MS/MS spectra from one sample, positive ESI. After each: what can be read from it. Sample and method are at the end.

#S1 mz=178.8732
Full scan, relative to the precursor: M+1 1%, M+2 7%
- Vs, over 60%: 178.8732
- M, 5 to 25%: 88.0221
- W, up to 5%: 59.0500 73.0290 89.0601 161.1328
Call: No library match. Formula: undetermined. Elutes at 1240 s. Collision energy 35.

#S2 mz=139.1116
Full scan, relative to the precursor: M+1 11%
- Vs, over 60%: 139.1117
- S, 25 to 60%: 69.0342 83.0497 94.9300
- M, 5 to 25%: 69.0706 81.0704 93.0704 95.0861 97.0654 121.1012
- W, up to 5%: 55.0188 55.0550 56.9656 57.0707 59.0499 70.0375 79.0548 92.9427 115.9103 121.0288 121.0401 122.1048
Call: [M+H]+ of C9H14O; probably Isophorone, CC1=CC(=O)CC(C)(C)C1 or a near isomer. Confidence 0.72. Elutes at 1246 s. Collision energy 35.
Candidates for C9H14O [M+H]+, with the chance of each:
- Isophorone, CC1=CC(=O)CC(C)(C)C1, p=30%
- 4-ethyl-3,4-dimethylcyclopent-2-en-1-one, CCC1(C)CC(=O)C=C1C, p=8%
- 2-ethylidene-4,4-dimethylcyclopentan-1-one, CC=C1CC(C)(C)CC1=O, p=5%
- 5-ethyl-3-methylcyclohex-2-en-1-one, CCC1CC(=O)C=C(C)C1, p=4%
- 3,6-dimethylcyclohept-2-en-1-one, CC1=CC(=O)CC(C)CC1, p=4%
- other, p=49%

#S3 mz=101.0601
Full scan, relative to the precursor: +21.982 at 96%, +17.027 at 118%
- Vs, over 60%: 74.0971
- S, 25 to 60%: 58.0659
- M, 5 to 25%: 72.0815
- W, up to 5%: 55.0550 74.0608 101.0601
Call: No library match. Formula: undetermined. Elutes at 1250 s. Collision energy 35.

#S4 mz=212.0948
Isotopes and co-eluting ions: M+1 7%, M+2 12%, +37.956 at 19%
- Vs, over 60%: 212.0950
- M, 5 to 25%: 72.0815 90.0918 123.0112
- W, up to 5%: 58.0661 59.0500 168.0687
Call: The ion is C7H18NO4S+. Confidence 1.00. Elutes at 1257 s. Collision energy 35.
Candidates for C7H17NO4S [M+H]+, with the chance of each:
- C[N+](C)(CCO)CCCS(=O)(=O)[O-], p=30%
- other, p=70%

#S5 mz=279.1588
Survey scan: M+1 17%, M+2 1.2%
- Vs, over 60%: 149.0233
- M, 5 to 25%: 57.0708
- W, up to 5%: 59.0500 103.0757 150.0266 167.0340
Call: Tentatively Dibutyl phthalate, CCCCOC(=O)c1ccccc1C(=O)OCCCC or a related isomer (C16H22O4, [M+H]+). Confidence 0.55. Elutes at 1258 s. Collision energy 35.
Candidates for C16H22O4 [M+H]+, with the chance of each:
- Dibutyl phthalate, CCCCOC(=O)c1ccccc1C(=O)OCCCC, p=55%
- Diisobutyl phthalate, CC(C)COC(=O)c1ccccc1C(=O)OCC(C)C, p=11%
- other, p=34%

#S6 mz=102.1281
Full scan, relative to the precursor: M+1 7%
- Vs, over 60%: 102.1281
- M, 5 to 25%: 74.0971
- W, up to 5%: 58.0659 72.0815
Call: [M+H]+ of C6H15N, probably Triethylamine, CCN(CC)CC. Class: Organonitrogen compounds. Confidence 0.77. Elutes at 1260 s. Collision energy 35.
Candidates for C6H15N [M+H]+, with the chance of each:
- Triethylamine, CCN(CC)CC, p=77%
- other, p=23%

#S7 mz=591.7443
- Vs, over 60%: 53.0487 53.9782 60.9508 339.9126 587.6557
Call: Reads as inorganic or metal-containing ion. Confidence 0.65. Elutes at 1266 s. Collision energy 35.

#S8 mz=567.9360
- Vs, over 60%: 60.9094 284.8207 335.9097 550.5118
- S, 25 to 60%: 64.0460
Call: Reads as inorganic or metal-containing ion. Confidence 0.65. Elutes at 1273 s. Collision energy 35.

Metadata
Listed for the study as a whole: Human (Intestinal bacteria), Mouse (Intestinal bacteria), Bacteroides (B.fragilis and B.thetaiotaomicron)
Acquired on: Thermo Q-Exactive HF
Preparation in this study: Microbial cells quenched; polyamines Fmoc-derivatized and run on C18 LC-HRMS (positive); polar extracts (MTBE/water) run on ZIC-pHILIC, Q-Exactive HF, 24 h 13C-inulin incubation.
This injection: time: 24 h; treatment: 13C-labelled inulin tracer; material: microbial cells; method: HILIC-HRMS
Project: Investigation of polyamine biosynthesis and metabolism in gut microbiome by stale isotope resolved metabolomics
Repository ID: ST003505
